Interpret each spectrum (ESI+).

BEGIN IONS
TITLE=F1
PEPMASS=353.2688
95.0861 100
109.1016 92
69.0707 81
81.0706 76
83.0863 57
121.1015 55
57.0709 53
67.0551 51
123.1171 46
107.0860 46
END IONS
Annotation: Best ion formula, uncertain: C21H37O4+. tR 641 s.
Annotated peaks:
- 123.1171 = C9H15+
- 109.1016 = C8H13+
- 107.0860 = C8H11+
- 95.0861 = C7H11+
- 83.0863 = C6H11+
- 81.0706 = C6H9+
- 69.0707 = C5H9+
- 67.0551 = C5H7+
- 57.0709 = C4H9+

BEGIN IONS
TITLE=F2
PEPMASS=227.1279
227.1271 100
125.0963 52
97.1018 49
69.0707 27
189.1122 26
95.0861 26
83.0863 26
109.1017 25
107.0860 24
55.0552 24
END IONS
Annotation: Mass differences fit C5H8O4 to 95.0861. By mass alone: 109.1017 C8H13+, 107.0860 C8H11+, 97.1018 C7H13+, 95.0861 C7H11+, 83.0863 C6H11+, 69.0707 C5H9+, 55.0552 C4H7+. Candidate ion formulas, none certain: C12H19O4+ (score 0.44, explains 93%). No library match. tR 642 s.

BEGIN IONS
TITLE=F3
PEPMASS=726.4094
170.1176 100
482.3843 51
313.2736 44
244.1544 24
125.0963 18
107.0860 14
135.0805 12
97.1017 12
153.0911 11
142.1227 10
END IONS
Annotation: By mass alone: 107.0860 C8H11+, 97.1017 C7H13+. Formula: undetermined. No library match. tR 642 s.

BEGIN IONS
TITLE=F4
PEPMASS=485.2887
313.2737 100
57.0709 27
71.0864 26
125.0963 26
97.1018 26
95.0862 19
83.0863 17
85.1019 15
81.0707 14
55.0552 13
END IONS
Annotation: Probably LPG 16:0, C22H45O9P, as [M+H]+. tR 643 s.
Annotated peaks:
- 313.2737 = C19H37O3+
- 125.0963 = C8H13O+
- 97.1018 = C7H13+
- 95.0862 = C7H11+
- 85.1019 = C6H13+
- 83.0863 = C6H11+
- 81.0707 = C6H9+
- 71.0864 = C5H11+
- 57.0709 = C4H9+
- 55.0552 = C4H7+

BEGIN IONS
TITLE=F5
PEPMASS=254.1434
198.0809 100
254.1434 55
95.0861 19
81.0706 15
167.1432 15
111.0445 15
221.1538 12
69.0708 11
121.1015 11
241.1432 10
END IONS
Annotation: [M+H]+ of C11H19N5S; probably Irgarol, CSc1nc(NC2CC2)nc(NC(C)(C)C)n1 or a near isomer. tR 643 s.
Annotated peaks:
- 254.1434 = precursor
- 198.0809 = C7H12N5S+
- 95.0861 = C7H11+
- 81.0706 = C6H9+
- 69.0708 = C5H9+
Chance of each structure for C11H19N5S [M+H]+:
- Irgarol, CSc1nc(NC2CC2)nc(NC(C)(C)C)n1: 13%
- none of these: 87%

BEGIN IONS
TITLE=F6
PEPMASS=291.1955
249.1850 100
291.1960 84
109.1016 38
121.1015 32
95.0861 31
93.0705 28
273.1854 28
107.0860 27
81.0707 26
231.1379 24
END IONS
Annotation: Best ion formula, uncertain: C18H27O3+. A better scan would help confirm this. tR 644 s.
Annotated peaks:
- 291.1960 = precursor
- 273.1854 = C18H25O2+
- 249.1850 = C16H25O2+
- 231.1379 = C15H19O2+
- 109.1016 = C8H13+
- 107.0860 = C8H11+
- 95.0861 = C7H11+
- 93.0705 = C7H9+
- 81.0707 = C6H9+

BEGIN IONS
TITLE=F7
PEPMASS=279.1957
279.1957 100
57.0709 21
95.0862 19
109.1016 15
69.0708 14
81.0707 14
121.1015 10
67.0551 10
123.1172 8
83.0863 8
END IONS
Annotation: Composition C17H27O3+; not identified further. A better scan would help confirm this. tR 646 s.
Annotated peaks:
- 279.1957 = precursor
- 123.1172 = C9H15+
- 109.1016 = C8H13+
- 95.0862 = C7H11+
- 83.0863 = C6H11+
- 81.0707 = C6H9+
- 69.0708 = C5H9+
- 67.0551 = C5H7+
- 57.0709 = C4H9+

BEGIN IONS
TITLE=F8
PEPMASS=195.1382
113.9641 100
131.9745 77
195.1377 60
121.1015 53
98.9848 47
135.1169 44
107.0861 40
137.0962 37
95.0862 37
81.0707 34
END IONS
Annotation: Composition C12H19O2+; not identified further. tR 647 s.
Annotated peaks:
- 195.1377 = precursor
- 137.0962 = C9H13O+
- 135.1169 = C10H15+
- 107.0861 = C8H11+
- 95.0862 = C7H11+
- 81.0707 = C6H9+

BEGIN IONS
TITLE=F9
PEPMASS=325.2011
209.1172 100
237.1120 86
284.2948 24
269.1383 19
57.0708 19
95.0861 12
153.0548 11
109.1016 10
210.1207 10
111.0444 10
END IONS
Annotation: Ion C18H29O5+, likely [M+H]+ of C18H28O5; structure open. tR 648 s.
Annotated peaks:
- 269.1383 = C14H21O5+
- 209.1172 = C12H17O3+
- 153.0548 = C8H9O3+
- 111.0444 = C6H7O2+
- 109.1016 = C8H13+
- 95.0861 = C7H11+
- 57.0708 = C4H9+

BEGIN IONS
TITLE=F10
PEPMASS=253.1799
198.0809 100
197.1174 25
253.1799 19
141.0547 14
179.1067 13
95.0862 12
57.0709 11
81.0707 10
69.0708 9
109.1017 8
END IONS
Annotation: Composition C15H25O3+; not identified further. Much of the strong signal is not assigned to this ion. tR 648 s.

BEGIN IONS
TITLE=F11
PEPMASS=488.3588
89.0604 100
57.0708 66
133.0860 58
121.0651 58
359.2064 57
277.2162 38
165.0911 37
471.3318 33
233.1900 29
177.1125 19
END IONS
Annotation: Likely CC(C)(C)CC(C)(C)c1ccc(OCCOCCOCCOCCOCCOCCO)cc1 (C26H46O7, [M+NH4]+). tR 649 s.
Annotated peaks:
- 471.3318 = C26H47O7+
- 233.1900 = C16H25O+
- 165.0911 = C10H13O2+
- 121.0651 = C8H9O+
- 57.0708 = C4H9+
Chance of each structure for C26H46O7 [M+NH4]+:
- CC(C)(C)CC(C)(C)c1ccc(OCCOCCOCCOCCOCCOCCO)cc1: 78%
- none of these: 22%

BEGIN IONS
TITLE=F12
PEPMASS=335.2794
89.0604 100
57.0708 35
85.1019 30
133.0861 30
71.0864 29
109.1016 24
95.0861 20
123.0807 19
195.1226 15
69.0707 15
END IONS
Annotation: Tentatively 2-[2-[2-(2-decoxyethoxy)ethoxy]ethoxy]ethanol, CCCCCCCCCCOCCOCCOCCOCCO or a related isomer (C18H38O5, [M+H]+). A better scan would help confirm this. tR 650 s.
Annotated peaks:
- 109.1016 = C8H13+
- 95.0861 = C7H11+
- 85.1019 = C6H13+
- 71.0864 = C5H11+
- 69.0707 = C5H9+
- 57.0708 = C4H9+
Chance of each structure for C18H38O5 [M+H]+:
- 2-[2-[2-(2-decoxyethoxy)ethoxy]ethoxy]ethanol, CCCCCCCCCCOCCOCCOCCOCCO: 55%
- none of these: 45%

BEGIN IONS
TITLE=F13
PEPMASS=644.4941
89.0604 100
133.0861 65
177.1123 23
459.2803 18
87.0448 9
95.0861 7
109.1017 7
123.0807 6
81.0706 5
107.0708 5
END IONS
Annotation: Ion C32H70NO11+, likely [M+NH4]+ of C32H66O11; structure open. Likely class: Organooxygen compounds. tR 652 s.
Annotated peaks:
- 459.2803 = C20H43O11+
- 177.1123 = C8H17O4+
- 109.1017 = C8H13+
- 107.0708 = C4H11O3+
- 95.0861 = C7H11+
- 89.0604 = C4H9O2+
- 87.0448 = C4H7O2+
- 81.0706 = C6H9+
Chance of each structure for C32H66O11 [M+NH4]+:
- CCCCCCCCCCCCOCCOCCOCCOCCOCCOCCOCCOCCOCCOCCO: 37%
- CC(C)CC(C)CC(CC(C)C)OCCOCCOCCOCCOCCOCCOCCOCCOCCOCCO: 6%
- CCCCCCCCCCC(C)OCCOCCOCCOCCOCCOCCOCCOCCOCCOCCO (in silico): 4%
- none of these: 53%

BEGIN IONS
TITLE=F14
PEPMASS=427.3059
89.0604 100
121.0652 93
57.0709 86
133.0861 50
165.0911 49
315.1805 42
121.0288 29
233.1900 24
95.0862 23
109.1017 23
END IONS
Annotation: [M+H]+ of C24H42O6; best candidate, uncertain: CC(C)(C)CC(C)(C)c1ccc(OCCOCCOCCOCCOCCO)cc1. tR 653 s.
Annotated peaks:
- 315.1805 = C16H27O6+
- 233.1900 = C16H25O+
- 165.0911 = C10H13O2+
- 121.0652 = C8H9O+
- 121.0288 = C7H5O2+
- 109.1017 = C8H13+
- 95.0862 = C7H11+
- 57.0709 = C4H9+
Chance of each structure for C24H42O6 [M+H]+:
- CC(C)(C)CC(C)(C)c1ccc(OCCOCCOCCOCCOCCO)cc1: 57%
- CCCCCC(C)(C)c1ccc(OCCOCCOCCOCCOCCO)cc1: 3%
- none of these: 40%

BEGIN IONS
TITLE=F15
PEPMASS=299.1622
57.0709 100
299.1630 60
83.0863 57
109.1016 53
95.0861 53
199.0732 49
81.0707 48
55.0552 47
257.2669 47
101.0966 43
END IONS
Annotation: Best ion formula, uncertain: C12H28O6P+. May be an in-source fragment. tR 654 s.
Annotated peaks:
- 299.1630 = precursor
- 199.0732 = C6H16O5P+
- 109.1016 = C8H13+
- 101.0966 = C6H13O+
- 95.0861 = C7H11+
- 83.0863 = C6H11+
- 81.0707 = C6H9+
- 57.0709 = C4H9+
- 55.0552 = C4H7+

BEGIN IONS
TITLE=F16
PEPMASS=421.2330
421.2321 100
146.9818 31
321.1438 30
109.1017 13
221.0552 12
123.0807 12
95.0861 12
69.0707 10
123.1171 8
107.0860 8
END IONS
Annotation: [M+Na]+ of C18H39O7P; best candidate, uncertain: Tri(butoxyethyl)phosphate, CCCCOCCOP(=O)(OCCOCCCC)OCCOCCCC. A better scan would help confirm this. tR 654 s.
Annotated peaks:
- 421.2321 = precursor
- 321.1438 = C12H27NaO6P+
- 221.0552 = C6H15NaO5P+
- 146.9818 = C2H5NaO4P+
- 123.1171 = C9H15+
- 109.1017 = C8H13+
- 107.0860 = C8H11+
- 95.0861 = C7H11+
- 69.0707 = C5H9+
Chance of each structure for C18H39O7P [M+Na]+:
- Tri(butoxyethyl)phosphate, CCCCOCCOP(=O)(OCCOCCCC)OCCOCCCC: 60%
- none of these: 40%

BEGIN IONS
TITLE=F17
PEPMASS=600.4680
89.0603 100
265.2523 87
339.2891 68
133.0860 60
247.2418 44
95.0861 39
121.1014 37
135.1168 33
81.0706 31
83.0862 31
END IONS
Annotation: Tentatively Polidocanol, CCCCCCCCCCCCOCCOCCOCCOCCOCCOCCOCCOCCOCCO or a related isomer (C30H62O10, [M+NH4]+). A better scan would help confirm this. tR 655 s.
Annotated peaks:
- 135.1168 = C10H15+
- 95.0861 = C7H11+
- 89.0603 = C4H9O2+
- 83.0862 = C6H11+
- 81.0706 = C6H9+
Chance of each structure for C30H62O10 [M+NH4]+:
- Polidocanol, CCCCCCCCCCCCOCCOCCOCCOCCOCCOCCOCCOCCOCCO: 64%
- CCCCCCCCCCCCC(O)COCCOCCOCCOCCOCCOCCOCCOCCO: 3%
- none of these: 33%

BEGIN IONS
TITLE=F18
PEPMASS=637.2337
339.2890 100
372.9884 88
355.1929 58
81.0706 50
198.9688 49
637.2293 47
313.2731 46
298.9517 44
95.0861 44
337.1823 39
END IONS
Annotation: By mass alone: 95.0861 C7H11+, 81.0706 C6H9+. Formula: undetermined. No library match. tR 655 s.

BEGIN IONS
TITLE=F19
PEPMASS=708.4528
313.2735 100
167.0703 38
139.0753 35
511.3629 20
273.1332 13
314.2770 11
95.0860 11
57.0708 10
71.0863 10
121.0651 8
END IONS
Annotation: Ion C35H66NO13+, likely [M+NH4]+ of C35H62O13; structure open. tR 656 s.

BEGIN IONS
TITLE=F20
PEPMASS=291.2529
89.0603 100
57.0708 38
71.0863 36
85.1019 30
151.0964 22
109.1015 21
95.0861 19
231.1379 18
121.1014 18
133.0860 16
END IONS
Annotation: Tentatively 2-[2-(2-decoxyethoxy)ethoxy]ethanol, CCCCCCCCCCOCCOCCOCCO or a related isomer (C16H34O4, [M+H]+). Likely class: Organooxygen compounds. tR 657 s.
Annotated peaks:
- 151.0964 = C6H15O4+
- 109.1015 = C8H13+
- 95.0861 = C7H11+
- 85.1019 = C6H13+
- 71.0863 = C5H11+
- 57.0708 = C4H9+
Chance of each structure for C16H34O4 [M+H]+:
- 2-[2-(2-decoxyethoxy)ethoxy]ethanol, CCCCCCCCCCOCCOCCOCCO: 43%
- none of these: 57%

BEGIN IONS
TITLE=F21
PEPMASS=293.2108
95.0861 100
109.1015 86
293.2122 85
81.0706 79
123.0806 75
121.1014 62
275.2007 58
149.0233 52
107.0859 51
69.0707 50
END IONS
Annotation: Best ion formula, uncertain: C16H30NaO3+. Another ion of the same compound would help confirm this. tR 658 s.
Annotated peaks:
- 293.2122 = precursor
- 275.2007 = C16H28NaO2+
- 109.1015 = C8H13+
- 107.0859 = C8H11+
- 95.0861 = C7H11+
- 81.0706 = C6H9+
- 69.0707 = C5H9+

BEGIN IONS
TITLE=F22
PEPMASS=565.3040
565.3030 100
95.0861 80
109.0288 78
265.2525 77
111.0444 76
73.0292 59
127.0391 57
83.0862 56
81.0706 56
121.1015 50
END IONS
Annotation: By mass alone: 95.0861 C7H11+, 83.0862 C6H11+, 81.0706 C6H9+, 73.0292 C3H5O2+. Formula: undetermined. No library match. tR 658 s.

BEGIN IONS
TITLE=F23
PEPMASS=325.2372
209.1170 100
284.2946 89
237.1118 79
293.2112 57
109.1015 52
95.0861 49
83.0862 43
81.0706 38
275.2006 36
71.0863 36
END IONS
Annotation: Ion C19H33O4+, likely [M+H]+ of C19H32O4; structure open. tR 659 s.
Annotated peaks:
- 293.2112 = C18H29O3+
- 275.2006 = C18H27O2+
- 109.1015 = C8H13+
- 95.0861 = C7H11+
- 83.0862 = C6H11+
- 81.0706 = C6H9+
- 71.0863 = C5H11+

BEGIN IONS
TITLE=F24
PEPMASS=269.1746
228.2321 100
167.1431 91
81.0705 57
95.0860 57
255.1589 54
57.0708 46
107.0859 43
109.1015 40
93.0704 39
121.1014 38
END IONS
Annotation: Ion C15H25O4+, likely [M+H]+ of C15H24O4; structure open. tR 659 s.
Annotated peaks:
- 167.1431 = C11H19O+
- 109.1015 = C8H13+
- 107.0859 = C8H11+
- 95.0860 = C7H11+
- 93.0704 = C7H9+
- 81.0705 = C6H9+
- 57.0708 = C4H9+

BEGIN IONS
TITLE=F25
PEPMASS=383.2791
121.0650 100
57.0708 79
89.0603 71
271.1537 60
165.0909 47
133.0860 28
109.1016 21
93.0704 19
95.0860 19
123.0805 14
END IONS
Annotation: Tentatively Triton X-45(n=4), CC(C)(C)CC(C)(C)c1ccc(OCCOCCOCCOCCO)cc1 or a related isomer (C22H38O5, [M+H]+). tR 660 s.
Annotated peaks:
- 121.0650 = C8H9O+
- 109.1016 = C8H13+
- 95.0860 = C7H11+
- 93.0704 = C7H9+
- 57.0708 = C4H9+
Chance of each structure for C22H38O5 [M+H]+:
- Triton X-45(n=4), CC(C)(C)CC(C)(C)c1ccc(OCCOCCOCCOCCO)cc1: 29%
- none of these: 71%

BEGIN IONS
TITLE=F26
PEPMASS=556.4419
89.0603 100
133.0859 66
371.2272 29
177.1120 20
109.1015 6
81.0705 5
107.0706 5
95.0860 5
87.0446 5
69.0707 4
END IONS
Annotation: [M+NH4]+ of C28H58O9; probably Octaethylene glycol monododecyl ether, CCCCCCCCCCCCOCCOCCOCCOCCOCCOCCOCCOCCO or a near isomer. tR 660 s.
Annotated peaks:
- 109.1015 = C8H13+
- 107.0706 = C4H11O3+
- 95.0860 = C7H11+
- 89.0603 = C4H9O2+
- 87.0446 = C4H7O2+
- 81.0705 = C6H9+
- 69.0707 = C5H9+
Chance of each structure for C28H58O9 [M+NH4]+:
- Octaethylene glycol monododecyl ether, CCCCCCCCCCCCOCCOCCOCCOCCOCCOCCOCCOCCO: 71%
- none of these: 29%

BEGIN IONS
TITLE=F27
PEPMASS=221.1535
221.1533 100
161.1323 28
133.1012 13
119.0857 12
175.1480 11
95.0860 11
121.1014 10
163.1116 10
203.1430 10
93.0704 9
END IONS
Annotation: Mass differences fit H2O to 203.1430, CH2O2 to 175.1480, C2H4O2 to 161.1323. By mass alone: 119.0857 C9H11+, 95.0860 C7H11+, 93.0704 C7H9+. Formula: undetermined. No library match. tR 660 s.

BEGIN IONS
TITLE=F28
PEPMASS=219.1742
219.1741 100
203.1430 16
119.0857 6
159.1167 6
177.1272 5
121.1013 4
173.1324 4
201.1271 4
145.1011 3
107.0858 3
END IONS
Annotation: Mass differences fit C3H6 to 177.1272, C2H6O to 173.1324. By mass alone: 145.1011 C11H13+, 119.0857 C9H11+, 107.0858 C8H11+. Formula: undetermined. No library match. tR 660 s.

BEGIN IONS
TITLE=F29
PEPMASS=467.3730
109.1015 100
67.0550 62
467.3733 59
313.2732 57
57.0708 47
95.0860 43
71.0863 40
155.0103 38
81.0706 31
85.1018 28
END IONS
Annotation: Best ion formula, uncertain: C28H51O5+. tR 661 s.
Annotated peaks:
- 467.3733 = precursor
- 109.1015 = C8H13+
- 95.0860 = C7H11+
- 85.1018 = C6H13+
- 81.0706 = C6H9+
- 71.0863 = C5H11+
- 67.0550 = C5H7+
- 57.0708 = C4H9+

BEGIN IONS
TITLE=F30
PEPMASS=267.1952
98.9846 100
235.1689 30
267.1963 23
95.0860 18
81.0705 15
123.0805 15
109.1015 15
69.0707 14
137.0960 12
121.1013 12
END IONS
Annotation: Composition C16H27O3+; not identified further. tR 661 s.
Annotated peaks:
- 267.1963 = precursor
- 137.0960 = C9H13O+
- 109.1015 = C8H13+
- 95.0860 = C7H11+
- 81.0705 = C6H9+
- 69.0707 = C5H9+

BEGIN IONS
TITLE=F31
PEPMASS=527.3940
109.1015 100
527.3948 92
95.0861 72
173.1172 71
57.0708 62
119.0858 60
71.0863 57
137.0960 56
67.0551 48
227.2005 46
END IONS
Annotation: Best ion formula, uncertain: C30H55O7+. Another ion of the same compound would help confirm this. tR 662 s.
Annotated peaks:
- 527.3948 = precursor
- 173.1172 = C9H17O3+
- 137.0960 = C9H13O+
- 119.0858 = C9H11+
- 109.1015 = C8H13+
- 95.0861 = C7H11+
- 71.0863 = C5H11+
- 67.0551 = C5H7+
- 57.0708 = C4H9+

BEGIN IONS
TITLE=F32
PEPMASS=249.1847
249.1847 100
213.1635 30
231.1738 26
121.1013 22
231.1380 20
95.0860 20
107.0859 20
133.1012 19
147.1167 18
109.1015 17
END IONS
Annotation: Composition C16H25O2+; not identified further. tR 662 s.
Annotated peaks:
- 249.1847 = precursor
- 109.1015 = C8H13+
- 107.0859 = C8H11+
- 95.0860 = C7H11+

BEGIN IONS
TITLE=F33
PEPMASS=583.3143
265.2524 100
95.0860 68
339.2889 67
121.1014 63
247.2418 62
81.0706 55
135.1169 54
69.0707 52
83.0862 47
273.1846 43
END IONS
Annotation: Composition C27H51O11S+; not identified further. Likely class: Glycerolipids. tR 662 s.
Annotated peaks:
- 135.1169 = C10H15+
- 95.0860 = C7H11+
- 83.0862 = C6H11+
- 81.0706 = C6H9+
- 69.0707 = C5H9+

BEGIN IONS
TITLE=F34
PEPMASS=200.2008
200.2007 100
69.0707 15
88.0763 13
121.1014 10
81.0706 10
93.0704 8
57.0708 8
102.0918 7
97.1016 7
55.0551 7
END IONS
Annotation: Ion C12H26NO+, likely [M+H]+ of C12H25NO; structure open. tR 663 s.
Annotated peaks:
- 200.2007 = precursor
- 102.0918 = C5H12NO+
- 97.1016 = C7H13+
- 93.0704 = C7H9+
- 88.0763 = C4H10NO+
- 81.0706 = C6H9+
- 69.0707 = C5H9+
- 57.0708 = C4H9+
- 55.0551 = C4H7+

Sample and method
Source given for the study: environmental samples
Method: laboratory 12
Extract: PPL solid-phase extraction
Material: algae extract 45% in marine DOM
Study: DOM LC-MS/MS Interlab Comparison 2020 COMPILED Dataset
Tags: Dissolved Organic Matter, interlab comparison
